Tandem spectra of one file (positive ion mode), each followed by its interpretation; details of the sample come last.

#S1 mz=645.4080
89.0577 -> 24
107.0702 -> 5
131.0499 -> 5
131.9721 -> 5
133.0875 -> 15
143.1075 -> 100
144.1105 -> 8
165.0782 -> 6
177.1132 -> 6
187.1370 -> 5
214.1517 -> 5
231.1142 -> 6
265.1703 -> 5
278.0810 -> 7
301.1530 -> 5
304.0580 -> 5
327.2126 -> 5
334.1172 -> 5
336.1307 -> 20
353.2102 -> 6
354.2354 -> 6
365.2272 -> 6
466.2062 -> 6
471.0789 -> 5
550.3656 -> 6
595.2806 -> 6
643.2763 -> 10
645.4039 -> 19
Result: Ion formula C30H61O14+; adduct and structure open. This scan alone may not settle the call. tR 4.4 min.
Peak formulas, by exact mass: 107.0702 = C4H11O3+; 131.0499 = C9H7O+; 143.1075 = C8H15O2+; 327.2126 = C25H27+; 353.2102 = C23H29O3+; 645.4039 = precursor

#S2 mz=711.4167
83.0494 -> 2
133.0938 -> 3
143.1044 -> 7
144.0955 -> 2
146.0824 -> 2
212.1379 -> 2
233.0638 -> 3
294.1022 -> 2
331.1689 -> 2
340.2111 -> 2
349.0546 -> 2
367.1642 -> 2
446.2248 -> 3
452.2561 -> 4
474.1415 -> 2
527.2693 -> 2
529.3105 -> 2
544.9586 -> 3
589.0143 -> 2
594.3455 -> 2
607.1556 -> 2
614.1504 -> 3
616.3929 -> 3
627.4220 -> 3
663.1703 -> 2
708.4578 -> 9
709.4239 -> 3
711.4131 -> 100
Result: Tentative composition C32H64NaO15+. Another ion of the same compound would help confirm this. tR 4.4 min.

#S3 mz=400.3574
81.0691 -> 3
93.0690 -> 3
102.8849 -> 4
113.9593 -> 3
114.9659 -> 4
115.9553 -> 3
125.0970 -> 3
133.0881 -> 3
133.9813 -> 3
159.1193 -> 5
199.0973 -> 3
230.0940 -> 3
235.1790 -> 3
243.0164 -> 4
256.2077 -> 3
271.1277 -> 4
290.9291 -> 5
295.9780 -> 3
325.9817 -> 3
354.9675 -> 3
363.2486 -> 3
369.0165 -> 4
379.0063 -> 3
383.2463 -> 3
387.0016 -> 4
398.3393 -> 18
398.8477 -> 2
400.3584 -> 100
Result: Tentative composition C27H46NO+. tR 4.5 min.

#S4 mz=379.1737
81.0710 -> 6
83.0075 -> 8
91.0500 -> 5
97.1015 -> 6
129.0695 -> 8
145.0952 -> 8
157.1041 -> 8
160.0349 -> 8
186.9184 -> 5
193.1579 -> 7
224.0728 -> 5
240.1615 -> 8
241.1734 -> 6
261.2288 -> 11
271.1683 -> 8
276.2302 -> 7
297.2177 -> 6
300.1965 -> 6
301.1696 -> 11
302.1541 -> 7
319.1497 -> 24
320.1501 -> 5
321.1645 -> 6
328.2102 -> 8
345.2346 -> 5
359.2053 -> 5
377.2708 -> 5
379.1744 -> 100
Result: Tentative composition C20H27O7+. This scan alone may not settle the call. tR 4.5 min.

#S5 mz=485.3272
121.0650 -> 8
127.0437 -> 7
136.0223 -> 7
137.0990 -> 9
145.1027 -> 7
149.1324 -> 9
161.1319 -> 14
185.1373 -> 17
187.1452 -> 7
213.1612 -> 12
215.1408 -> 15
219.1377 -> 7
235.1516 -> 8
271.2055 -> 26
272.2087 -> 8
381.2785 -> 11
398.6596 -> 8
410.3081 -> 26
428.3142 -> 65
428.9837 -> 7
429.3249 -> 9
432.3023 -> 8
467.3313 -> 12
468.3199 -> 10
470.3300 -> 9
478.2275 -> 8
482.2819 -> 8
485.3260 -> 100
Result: Ion formula C30H45O5+; adduct and structure open. This scan alone may not settle the call. tR 4.5 min.

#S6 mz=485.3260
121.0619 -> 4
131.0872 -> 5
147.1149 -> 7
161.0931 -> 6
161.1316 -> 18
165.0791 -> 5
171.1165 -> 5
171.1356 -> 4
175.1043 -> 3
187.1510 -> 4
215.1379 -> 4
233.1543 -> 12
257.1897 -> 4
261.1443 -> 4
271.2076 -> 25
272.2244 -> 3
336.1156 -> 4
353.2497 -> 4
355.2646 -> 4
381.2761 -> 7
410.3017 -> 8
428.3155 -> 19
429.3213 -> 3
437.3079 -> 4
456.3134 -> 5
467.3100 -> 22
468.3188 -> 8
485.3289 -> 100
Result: Tentative composition C30H45O5+. tR 4.5 min.

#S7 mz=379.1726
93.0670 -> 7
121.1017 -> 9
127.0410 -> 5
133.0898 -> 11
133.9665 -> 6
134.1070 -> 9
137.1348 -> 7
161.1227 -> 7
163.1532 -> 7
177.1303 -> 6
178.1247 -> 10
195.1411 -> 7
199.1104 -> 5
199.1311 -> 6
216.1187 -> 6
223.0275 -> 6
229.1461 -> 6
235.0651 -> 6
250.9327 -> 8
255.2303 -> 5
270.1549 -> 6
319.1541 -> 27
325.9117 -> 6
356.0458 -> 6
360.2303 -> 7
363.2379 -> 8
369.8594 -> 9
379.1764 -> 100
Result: Losses from the precursor: C6H12O6 to 199.1104. By mass alone: 121.1017 C9H13+. Formula: undetermined. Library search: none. tR 4.5 min.

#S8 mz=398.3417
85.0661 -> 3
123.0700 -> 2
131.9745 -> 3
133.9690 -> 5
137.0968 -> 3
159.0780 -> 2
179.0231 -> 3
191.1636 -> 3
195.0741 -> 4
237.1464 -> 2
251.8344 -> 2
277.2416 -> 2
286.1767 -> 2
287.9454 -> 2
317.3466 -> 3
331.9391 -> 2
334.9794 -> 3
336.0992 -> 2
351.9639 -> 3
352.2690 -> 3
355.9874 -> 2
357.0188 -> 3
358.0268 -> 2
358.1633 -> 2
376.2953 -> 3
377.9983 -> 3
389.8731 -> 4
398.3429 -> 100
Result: Ion formula C27H44NO+; adduct and structure open. This scan alone may not settle the call. tR 4.6 min.

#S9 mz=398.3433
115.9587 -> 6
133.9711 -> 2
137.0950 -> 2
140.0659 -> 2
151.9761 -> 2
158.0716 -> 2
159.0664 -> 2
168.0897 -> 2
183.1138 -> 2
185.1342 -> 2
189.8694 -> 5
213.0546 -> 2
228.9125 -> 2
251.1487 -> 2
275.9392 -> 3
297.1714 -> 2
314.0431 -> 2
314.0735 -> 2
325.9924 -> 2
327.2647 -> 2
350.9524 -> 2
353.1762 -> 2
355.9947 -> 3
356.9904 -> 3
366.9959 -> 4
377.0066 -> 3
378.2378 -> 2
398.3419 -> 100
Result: Tentative composition C27H44NO+. This scan alone may not settle the call. tR 4.6 min.

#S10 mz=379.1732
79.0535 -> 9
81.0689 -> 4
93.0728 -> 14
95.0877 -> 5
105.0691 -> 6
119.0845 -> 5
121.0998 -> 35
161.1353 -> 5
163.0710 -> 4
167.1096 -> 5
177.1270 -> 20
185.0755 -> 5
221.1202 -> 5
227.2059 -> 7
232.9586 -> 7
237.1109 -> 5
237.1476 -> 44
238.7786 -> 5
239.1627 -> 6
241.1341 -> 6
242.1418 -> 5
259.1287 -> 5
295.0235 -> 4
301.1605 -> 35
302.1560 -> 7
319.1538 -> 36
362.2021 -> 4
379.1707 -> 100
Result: Tentative composition C18H28NaO7+. tR 4.6 min.

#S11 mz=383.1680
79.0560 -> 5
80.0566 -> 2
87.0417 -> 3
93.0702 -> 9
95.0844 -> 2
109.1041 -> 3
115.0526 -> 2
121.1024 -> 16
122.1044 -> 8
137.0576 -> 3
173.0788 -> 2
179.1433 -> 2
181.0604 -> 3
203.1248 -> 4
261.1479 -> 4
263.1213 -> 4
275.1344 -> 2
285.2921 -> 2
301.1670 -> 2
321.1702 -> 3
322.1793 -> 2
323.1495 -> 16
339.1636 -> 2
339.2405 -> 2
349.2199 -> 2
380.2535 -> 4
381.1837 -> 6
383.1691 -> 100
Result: Tentative composition C17H28NaO8+. This scan alone may not settle the call. tR 4.6 min.

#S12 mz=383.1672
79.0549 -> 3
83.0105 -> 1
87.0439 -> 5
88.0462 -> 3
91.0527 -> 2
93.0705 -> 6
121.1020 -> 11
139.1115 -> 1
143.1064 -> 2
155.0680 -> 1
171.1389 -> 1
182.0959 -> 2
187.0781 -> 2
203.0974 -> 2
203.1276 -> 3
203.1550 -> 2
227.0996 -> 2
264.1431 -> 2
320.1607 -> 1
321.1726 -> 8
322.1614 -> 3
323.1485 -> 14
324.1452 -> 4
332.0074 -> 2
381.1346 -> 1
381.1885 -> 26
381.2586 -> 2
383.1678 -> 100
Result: Tentative composition C17H28NaO8+. tR 4.6 min.
Peak formulas, by exact mass: 79.0549 = C6H7+; 83.0105 = C2H4NaO2+; 87.0439 = C4H7O2+; 93.0705 = C7H9+; 121.1020 = C9H13+; 139.1115 = C9H15O+; 143.1064 = C8H15O2+; 155.0680 = C6H12NaO3+; 171.1389 = C10H19O2+; 203.1276 = C10H19O4+; 383.1678 = precursor

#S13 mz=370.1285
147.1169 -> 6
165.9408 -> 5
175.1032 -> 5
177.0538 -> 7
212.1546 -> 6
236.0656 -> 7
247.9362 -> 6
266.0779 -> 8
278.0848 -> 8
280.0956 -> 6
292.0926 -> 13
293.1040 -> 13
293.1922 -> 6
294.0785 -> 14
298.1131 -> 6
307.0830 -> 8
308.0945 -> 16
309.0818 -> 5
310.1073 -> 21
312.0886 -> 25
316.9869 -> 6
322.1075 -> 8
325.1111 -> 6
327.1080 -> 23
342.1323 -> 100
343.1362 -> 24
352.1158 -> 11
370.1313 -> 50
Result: Losses from the precursor: CO to 342.1323, C2H4O2 to 310.1073. By mass alone: 147.1169 C11H15+. Formula: undetermined. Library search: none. tR 4.6 min.

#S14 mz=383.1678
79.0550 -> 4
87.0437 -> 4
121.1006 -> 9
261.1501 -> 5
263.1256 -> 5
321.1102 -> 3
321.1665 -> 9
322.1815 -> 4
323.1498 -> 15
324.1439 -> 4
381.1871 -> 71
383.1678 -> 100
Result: C17H28NaO8+; most likely C17H28O8 as [M+Na]+. No structure assigned. tR 4.6 min.

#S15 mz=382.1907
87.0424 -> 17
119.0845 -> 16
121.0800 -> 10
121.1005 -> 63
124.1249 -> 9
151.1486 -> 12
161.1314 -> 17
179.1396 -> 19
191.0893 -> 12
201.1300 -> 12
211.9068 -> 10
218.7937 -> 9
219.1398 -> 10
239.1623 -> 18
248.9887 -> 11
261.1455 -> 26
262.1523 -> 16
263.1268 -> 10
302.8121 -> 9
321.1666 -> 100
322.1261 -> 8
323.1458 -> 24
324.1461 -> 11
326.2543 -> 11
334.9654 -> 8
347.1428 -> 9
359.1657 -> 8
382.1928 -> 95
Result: Tentative composition C18H30NaO7+. The selected precursor is its M+1 isotope peak. tR 4.7 min.

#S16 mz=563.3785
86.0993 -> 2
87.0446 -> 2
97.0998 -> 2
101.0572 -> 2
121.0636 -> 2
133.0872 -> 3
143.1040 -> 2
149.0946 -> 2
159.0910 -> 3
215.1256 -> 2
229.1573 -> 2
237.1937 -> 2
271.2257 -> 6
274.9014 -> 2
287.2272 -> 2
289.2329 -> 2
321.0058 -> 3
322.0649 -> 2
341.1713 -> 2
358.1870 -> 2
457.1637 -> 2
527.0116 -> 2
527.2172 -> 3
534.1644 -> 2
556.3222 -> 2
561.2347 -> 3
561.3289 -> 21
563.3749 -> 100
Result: Tentative composition C27H56NaO10+. Another ion of the same compound would help confirm this. tR 4.7 min.

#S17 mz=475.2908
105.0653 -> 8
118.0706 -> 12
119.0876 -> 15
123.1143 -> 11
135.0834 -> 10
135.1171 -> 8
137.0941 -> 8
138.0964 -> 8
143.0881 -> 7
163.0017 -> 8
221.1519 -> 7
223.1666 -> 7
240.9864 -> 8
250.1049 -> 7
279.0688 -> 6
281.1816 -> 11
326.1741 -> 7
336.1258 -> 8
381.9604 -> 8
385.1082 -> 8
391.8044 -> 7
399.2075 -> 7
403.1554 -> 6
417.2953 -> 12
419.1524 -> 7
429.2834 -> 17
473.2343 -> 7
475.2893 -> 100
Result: Tentative composition C28H43O4S+. This scan alone may not settle the call. tR 4.7 min.

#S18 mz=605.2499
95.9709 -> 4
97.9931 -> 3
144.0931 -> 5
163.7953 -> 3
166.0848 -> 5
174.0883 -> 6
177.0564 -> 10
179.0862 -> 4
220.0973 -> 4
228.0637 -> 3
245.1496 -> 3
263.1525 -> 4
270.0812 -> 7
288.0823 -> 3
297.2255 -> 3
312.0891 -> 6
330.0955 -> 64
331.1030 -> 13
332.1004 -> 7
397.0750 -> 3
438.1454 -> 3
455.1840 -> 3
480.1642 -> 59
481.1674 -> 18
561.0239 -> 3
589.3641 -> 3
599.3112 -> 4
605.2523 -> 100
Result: Formula: undetermined. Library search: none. tR 4.7 min.

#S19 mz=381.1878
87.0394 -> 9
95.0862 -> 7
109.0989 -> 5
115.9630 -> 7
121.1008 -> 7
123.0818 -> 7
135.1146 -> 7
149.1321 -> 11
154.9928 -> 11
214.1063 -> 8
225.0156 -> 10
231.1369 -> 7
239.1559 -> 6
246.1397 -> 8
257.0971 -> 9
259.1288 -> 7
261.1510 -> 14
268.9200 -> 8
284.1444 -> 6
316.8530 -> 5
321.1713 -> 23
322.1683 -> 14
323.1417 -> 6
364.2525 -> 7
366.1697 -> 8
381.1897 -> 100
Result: Tentative composition C18H30NaO7+. tR 4.7 min.

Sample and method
Source: Homo sapiens
Instrument: maXis
Study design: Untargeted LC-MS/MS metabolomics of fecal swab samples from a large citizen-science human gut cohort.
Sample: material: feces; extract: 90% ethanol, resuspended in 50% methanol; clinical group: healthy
Data set: AmericanGut3K dataset
